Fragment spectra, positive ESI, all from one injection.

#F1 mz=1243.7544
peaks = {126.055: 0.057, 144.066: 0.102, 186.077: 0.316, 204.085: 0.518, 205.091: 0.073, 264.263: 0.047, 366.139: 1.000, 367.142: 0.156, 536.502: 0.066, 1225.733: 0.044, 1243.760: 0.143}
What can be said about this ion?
Fragments with one fitting formula: 144.066 C6H10NO3+, 126.055 C6H8NO2+. Formula: undetermined. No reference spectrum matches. tR 11.1 min.

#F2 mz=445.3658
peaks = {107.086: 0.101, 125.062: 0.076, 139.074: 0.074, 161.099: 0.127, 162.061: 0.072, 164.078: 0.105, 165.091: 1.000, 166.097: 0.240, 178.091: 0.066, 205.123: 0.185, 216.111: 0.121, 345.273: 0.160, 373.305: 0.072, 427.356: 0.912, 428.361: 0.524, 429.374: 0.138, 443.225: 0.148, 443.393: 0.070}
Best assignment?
C29H49O3+; most likely C29H48O3 as [M+H]+. No structure assigned. This scan alone may not settle the call. (p = 0.71). tR 11.2 min.
Fragment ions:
- 107.086: C8H11+
- 165.091: C10H13O2+
- 205.123: C13H17O2+
- 427.356: C29H47O2+ (H2O lost)

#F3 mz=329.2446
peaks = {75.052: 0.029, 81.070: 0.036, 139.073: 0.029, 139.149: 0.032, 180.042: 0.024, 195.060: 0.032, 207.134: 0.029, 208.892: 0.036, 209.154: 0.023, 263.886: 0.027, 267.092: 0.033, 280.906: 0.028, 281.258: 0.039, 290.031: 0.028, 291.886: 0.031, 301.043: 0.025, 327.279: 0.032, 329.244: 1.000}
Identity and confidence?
Composition C20H34NaO2+; not identified further. This ion alone may not settle the call. tR 11.2 min.

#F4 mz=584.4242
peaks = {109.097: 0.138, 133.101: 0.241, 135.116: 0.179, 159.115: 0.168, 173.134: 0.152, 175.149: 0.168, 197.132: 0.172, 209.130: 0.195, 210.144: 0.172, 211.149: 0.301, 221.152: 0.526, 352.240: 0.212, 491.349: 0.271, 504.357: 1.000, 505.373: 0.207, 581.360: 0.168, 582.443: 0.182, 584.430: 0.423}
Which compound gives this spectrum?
Fragments with one fitting formula: 133.101 C10H13+. Formula: undetermined. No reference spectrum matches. tR 11.2 min.

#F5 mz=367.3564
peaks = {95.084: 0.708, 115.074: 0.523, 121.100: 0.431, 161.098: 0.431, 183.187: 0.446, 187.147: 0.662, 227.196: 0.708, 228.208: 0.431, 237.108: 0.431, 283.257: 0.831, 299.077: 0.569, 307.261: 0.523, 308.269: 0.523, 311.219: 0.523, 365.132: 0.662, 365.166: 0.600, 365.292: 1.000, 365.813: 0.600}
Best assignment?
Tentative composition C24H47O2+. tR 11.2 min.

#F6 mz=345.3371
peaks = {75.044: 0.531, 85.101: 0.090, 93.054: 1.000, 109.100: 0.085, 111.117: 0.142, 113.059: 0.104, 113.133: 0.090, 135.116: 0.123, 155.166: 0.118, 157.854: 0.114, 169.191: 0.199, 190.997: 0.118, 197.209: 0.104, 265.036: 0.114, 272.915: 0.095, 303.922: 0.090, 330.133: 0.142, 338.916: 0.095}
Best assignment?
A weak lead: MG O-18:0, C21H44O3, [M+H]+. This scan alone may not settle the call. (p = 0.52). tR 11.2 min.
Fragment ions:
- 75.044: C3H7O2+
- 85.101: C6H13+
- 93.054: C3H9O3+
- 111.117: C8H15+
- 113.133: C8H17+
- 135.116: C10H15+

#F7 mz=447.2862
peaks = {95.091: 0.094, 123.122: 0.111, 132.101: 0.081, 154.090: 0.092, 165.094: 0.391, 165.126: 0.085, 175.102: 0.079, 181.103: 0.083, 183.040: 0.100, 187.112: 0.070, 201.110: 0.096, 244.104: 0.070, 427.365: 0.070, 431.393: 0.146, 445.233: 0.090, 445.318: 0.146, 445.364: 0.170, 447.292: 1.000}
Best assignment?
Formula: undetermined. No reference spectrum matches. tR 11.3 min.

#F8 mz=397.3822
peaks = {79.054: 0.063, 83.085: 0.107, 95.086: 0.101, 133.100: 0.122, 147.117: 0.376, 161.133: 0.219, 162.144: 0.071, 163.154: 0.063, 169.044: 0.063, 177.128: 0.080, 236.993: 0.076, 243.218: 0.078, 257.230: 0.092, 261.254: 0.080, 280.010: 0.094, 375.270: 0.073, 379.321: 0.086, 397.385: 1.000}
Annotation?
Tentative composition C29H49+. tR 11.3 min.

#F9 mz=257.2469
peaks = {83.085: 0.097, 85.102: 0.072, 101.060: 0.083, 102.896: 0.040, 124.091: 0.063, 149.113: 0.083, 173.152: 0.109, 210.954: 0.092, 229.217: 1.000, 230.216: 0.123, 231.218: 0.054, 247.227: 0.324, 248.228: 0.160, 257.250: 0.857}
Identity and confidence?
Fragments with one fitting formula: 101.060 C5H9O2+, 83.085 C6H11+. Formula: undetermined. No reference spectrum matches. tR 11.4 min.

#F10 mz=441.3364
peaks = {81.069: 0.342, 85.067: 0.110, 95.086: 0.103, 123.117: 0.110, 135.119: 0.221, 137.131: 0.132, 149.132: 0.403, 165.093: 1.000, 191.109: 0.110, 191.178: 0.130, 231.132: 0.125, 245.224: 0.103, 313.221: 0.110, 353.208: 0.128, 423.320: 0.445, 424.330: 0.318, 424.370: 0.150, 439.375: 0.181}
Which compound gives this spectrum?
Composition C29H45O3+; not identified further. tR 11.4 min.

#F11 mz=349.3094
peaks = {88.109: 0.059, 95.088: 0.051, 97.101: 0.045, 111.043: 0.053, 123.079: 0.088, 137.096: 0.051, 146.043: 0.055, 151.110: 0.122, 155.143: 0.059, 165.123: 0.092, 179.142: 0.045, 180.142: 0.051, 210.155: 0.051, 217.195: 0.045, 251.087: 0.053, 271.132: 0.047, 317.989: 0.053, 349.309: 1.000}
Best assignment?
Tentative composition C23H41O2+. This spectrum alone may not be enough to confirm it. tR 11.4 min.

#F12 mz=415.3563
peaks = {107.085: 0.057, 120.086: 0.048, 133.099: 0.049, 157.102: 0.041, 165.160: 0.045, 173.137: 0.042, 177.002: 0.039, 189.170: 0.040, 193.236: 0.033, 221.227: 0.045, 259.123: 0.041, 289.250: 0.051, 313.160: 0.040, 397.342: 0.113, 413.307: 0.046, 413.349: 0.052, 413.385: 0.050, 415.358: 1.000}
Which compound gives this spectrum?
Tentative composition C28H47O2+. tR 11.4 min.

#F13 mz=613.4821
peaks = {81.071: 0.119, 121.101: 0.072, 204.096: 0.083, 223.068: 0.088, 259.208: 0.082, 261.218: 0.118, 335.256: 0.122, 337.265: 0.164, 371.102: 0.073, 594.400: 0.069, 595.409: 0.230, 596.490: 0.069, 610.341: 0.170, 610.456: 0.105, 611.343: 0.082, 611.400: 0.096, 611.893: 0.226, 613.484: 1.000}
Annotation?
Tentative composition C39H65O5+. tR 11.5 min.

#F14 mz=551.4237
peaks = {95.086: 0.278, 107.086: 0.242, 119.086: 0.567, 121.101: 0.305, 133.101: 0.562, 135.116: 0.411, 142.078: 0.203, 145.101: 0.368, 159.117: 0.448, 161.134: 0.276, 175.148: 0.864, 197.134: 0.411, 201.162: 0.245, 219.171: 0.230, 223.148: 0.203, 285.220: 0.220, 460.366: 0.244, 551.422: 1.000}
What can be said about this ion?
Tentative composition C40H55O+. Class: Prenol lipids. (p = 0.72). tR 11.5 min.
Structure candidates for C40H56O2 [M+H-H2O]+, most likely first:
- Lutein, CC(C=CC=C(C)C=CC1=C(C)CC(O)CC1(C)C)=CC=CC=C(C)C=CC=C(C)C=CC1C(C)=CC(O)CC1(C)C 0.30
- something else 0.70
Fragment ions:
- 95.086: C7H11+
- 107.086: C8H11+
- 119.086: C9H11+
- 121.101: C9H13+
- 133.101: C10H13+
- 135.116: C10H15+
- 142.078: C11H10+•
- 145.101: C11H13+
- 159.117: C12H15+
- 175.148: C13H19+
- 223.148: C17H19+
- 551.422: C40H55O+ (precursor)

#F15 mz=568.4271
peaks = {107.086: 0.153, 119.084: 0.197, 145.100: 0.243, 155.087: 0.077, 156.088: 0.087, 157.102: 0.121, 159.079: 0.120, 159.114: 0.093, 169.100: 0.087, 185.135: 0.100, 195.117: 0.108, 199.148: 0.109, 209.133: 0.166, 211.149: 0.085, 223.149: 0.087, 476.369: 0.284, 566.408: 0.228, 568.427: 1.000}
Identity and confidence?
Fragments with one fitting formula: 157.102 C12H13+. Formula: undetermined. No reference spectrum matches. tR 11.6 min.

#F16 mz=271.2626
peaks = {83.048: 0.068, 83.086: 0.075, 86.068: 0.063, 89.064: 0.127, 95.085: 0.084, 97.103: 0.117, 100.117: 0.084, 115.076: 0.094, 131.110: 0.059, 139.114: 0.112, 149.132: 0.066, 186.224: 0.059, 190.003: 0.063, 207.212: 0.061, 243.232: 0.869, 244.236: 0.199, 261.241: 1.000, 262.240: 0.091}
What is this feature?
C17H35O2+; most likely C17H34O2 as [M+H]+. No structure assigned. tR 11.7 min.

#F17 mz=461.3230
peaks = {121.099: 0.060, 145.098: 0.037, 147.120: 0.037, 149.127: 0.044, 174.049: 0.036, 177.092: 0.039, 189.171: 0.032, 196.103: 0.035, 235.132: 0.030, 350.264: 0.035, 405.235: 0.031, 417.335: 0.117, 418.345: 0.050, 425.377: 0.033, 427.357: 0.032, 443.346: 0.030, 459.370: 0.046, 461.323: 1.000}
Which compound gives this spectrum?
Mass differences fit CO2 to 417.335. Formula: undetermined. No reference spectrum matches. tR 11.7 min.

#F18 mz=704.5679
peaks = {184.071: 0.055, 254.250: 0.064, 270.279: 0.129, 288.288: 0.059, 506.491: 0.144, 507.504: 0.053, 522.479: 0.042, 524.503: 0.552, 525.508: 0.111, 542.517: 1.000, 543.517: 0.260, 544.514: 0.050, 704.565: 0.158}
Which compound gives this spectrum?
Tentative composition C39H78NO9+. This scan alone may not settle the call. tR 11.7 min.

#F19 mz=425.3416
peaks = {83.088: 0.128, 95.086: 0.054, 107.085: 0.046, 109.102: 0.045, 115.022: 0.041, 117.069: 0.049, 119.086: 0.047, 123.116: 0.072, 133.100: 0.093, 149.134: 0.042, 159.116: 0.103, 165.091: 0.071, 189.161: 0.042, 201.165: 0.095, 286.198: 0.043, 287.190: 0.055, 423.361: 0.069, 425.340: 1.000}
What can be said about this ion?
Tentative composition C29H45O2+. tR 11.7 min.

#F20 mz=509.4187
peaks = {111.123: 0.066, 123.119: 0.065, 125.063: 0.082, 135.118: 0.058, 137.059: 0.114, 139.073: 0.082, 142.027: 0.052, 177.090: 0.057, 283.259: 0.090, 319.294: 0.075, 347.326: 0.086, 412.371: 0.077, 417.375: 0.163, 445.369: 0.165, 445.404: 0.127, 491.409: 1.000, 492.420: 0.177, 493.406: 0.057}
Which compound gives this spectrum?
Tentative composition C31H57O5+. This scan alone may not settle the call. (p = 0.80). tR 11.8 min.
Fragment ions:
- 137.059: C8H9O2+
- 445.369: C29H49O3+ (C2H8O2 lost)
- 445.404: C30H53O2+ (CH2O2 + H2O lost)
- 491.409: C31H55O4+ (H2O lost)

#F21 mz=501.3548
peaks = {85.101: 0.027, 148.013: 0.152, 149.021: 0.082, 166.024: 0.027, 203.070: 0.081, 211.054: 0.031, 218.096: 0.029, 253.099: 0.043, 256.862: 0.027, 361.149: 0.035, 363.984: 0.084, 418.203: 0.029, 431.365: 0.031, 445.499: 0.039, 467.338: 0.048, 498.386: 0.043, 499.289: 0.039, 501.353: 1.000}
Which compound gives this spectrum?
Composition C29H50NaO5+; not identified further. This ion alone may not settle the call. tR 11.8 min.

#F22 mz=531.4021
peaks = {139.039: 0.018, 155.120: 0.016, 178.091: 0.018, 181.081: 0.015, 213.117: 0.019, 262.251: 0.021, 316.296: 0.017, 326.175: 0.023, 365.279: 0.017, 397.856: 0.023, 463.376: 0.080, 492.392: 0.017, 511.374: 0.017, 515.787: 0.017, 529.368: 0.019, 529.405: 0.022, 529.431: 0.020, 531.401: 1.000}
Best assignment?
Tentative composition C31H56NaO5+. This ion alone may not settle the call. tR 11.9 min.

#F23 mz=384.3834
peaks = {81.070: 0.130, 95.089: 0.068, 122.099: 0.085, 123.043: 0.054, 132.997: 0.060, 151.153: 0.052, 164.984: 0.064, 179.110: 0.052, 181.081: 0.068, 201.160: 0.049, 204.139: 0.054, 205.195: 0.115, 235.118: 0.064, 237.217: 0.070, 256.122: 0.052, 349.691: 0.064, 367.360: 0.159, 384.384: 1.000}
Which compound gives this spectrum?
Tentative composition C24H50NO2+. tR 11.9 min.

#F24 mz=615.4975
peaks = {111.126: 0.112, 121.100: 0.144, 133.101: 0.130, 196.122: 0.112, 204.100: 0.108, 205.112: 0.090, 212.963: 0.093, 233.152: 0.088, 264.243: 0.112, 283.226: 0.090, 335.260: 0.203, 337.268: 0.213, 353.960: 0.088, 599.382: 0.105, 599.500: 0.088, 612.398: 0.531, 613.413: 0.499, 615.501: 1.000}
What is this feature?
Tentative composition C39H67O5+. tR 11.9 min.

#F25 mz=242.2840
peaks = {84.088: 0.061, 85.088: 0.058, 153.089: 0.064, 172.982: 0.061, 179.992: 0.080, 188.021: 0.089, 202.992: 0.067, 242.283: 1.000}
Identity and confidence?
Tentative composition C16H36N+. tR 12.0 min.

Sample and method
Species: Mus musculus
Acquired on: maXis
Dataset: CalTech murine model autism study
